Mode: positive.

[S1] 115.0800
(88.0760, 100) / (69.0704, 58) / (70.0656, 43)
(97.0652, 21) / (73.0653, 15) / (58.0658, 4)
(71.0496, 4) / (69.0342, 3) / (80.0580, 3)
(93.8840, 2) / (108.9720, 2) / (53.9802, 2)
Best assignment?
Formula: undetermined. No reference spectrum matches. Eluted at 2.0 min.

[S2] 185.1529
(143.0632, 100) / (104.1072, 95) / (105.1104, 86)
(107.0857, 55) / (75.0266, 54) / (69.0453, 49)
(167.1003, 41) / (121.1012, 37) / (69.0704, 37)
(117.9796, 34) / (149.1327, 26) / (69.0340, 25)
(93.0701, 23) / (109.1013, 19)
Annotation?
C11H21O2+; most likely C11H20O2 as [M+H]+. No structure assigned. Some main peaks are unassigned, so the spectrum may be mixed. Eluted at 2.1 min.

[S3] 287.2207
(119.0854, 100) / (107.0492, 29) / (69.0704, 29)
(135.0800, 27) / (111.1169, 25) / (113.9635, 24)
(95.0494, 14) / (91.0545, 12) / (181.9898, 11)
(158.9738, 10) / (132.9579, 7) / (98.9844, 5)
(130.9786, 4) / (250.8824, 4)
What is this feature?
[M+H]+ of C16H30O4, probably 2,2,4-Trimethyl-1,3-pentadienol diisobutyrate, CC(C)C(=O)OCC(C)(C)C(OC(=O)C(C)C)C(C)C. (p = 0.79). Eluted at 2.1 min.
Assigned peaks: m/z 135.0800 C9H11O+ | m/z 119.0854 C9H11+ | m/z 111.1169 C8H15+ | m/z 107.0492 C7H7O+ | m/z 95.0494 C6H7O+ | m/z 91.0545 C7H7+ | m/z 69.0704 C5H9+
Possible structures for C16H30O4 [M+H]+ (probability): 2,2,4-Trimethyl-1,3-pentadienol diisobutyrate, CC(C)C(=O)OCC(C)(C)C(OC(=O)C(C)C)C(C)C 79% | something else 21%

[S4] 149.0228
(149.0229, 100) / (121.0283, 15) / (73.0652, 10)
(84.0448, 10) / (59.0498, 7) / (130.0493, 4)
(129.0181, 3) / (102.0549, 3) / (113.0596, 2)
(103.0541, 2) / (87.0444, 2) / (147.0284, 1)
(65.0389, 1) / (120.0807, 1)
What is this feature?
Best ion formula, uncertain: C8H5O3+. Eluted at 2.1 min.

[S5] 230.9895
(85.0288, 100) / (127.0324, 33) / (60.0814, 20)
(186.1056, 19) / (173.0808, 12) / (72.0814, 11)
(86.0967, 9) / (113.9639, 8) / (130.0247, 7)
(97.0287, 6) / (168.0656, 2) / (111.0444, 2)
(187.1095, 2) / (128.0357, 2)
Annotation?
C6H8KO7+; most likely C6H8O7 as [M+K]+. No structure assigned. Another ion of the same compound would help confirm this. (p = 0.74). Eluted at 2.0 min.
Assigned peaks: m/z 97.0287 C5H5O2+ | m/z 85.0288 C4H5O2+

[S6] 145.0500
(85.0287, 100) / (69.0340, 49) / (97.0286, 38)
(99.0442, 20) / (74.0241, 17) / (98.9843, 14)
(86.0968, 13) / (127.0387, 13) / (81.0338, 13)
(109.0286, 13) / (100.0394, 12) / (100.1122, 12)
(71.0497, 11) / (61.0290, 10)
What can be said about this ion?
Losses from the precursor: H2O to 127.0387, CH2O2 to 99.0442, C2H4O2 to 85.0287, CH2O2 + H2O to 81.0338. Fragments with one fitting formula: 127.0387 C6H7O3+, 100.0394 C4H6NO2+, 99.0442 C5H7O2+, 97.0286 C5H5O2+, 85.0287 C4H5O2+, 81.0338 C5H5O+, 74.0241 C2H4NO2+, 71.0497 C4H7O+, 69.0340 C4H5O+, 61.0290 C2H5O2+. Formula: undetermined. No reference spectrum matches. Eluted at 2.0 min.

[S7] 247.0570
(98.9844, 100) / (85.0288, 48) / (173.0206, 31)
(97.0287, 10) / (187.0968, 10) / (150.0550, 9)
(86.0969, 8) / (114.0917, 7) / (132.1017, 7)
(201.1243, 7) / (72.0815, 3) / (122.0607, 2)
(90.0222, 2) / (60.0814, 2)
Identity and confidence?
[M+H]+ of C6H15O8P; best candidate, uncertain: glycero-3-phospho-(1'-glycerol), O=P(O)(OCC(O)CO)OCC(O)CO. (p = 0.52). Eluted at 2.1 min.
Assigned peaks: m/z 173.0206 C3H10O6P+ (loss of C3H6O2) | m/z 98.9844 H4O4P+ | m/z 97.0287 C5H5O2+ | m/z 85.0288 C4H5O2+
Possible structures for C6H15O8P [M+H]+ (probability): glycero-3-phospho-(1'-glycerol), O=P(O)(OCC(O)CO)OCC(O)CO 52% | bis(1,3-dihydroxypropan-2-yl) hydrogen phosphate, O=P(O)(OC(CO)CO)OC(CO)CO 7% | O=P(O)(OCC(O)CO)OC(CO)CO 4% | something else 37%

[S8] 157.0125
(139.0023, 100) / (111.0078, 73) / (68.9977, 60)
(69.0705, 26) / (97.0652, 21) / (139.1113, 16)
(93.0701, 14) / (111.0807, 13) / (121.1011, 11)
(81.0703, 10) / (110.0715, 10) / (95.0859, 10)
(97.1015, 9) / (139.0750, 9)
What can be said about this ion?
C6H5O5+; most likely C6H4O5 as [M+H]+. No structure assigned. (p = 0.80). Eluted at 2.1 min.
Assigned peaks: m/z 111.0078 C5H3O3+ (loss of CH2O2) | m/z 68.9977 C3HO2+ (loss of C3H4O3)
Possible structures for C6H4O5 [M+H]+ (probability): 2-hydroxy-6-oxopyran-4-carboxylic acid, O=C(O)c1cc(O)oc(=O)c1 4% | 2,5-Furandicarboxylic acid, O=C(O)c1ccc(C(=O)O)o1 4% | 4-hydroxy-6-oxopyran-3-carboxylic acid, O=C(O)c1coc(=O)cc1O 4% | 4-hydroxy-6-oxopyran-2-carboxylic acid, O=C(O)c1cc(O)cc(=O)o1 4% | something else 84%

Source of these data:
Listed for the study as a whole: Bacteria, Fungi
Mass spectrometer: Q Exactive Plus
Setting: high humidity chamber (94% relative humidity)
Material: building material coupon swab
Study: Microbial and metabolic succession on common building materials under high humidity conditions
Keywords: metabolomics, built environment
Repository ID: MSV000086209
